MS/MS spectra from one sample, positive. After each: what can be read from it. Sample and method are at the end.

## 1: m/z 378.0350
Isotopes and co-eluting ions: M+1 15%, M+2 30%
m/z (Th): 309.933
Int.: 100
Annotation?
Likely inorganic or metal-containing ion. A better scan would help confirm this. Confidence 0.78. Elutes at 8.8 min. Collision energy 35.

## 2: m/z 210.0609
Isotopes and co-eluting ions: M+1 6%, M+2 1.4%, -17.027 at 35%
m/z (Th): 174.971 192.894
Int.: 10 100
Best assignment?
Likely inorganic or metal-containing ion. Confidence 0.80. Elutes at 8.8 min. Collision energy 35.

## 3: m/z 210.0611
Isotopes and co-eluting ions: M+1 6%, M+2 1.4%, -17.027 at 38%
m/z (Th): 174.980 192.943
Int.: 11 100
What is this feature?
Likely inorganic or metal-containing ion. A better scan would help confirm this. Confidence 0.78. Elutes at 8.9 min. Collision energy 35.

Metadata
Listed for the study as a whole: Jatropha curcas, blank sample
Mass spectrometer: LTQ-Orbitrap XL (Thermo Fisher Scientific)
Sample: organism: Jatropha curcas; isolate: KDRI2022_SE15_JC0004; dev stage: stage 4
Dataset: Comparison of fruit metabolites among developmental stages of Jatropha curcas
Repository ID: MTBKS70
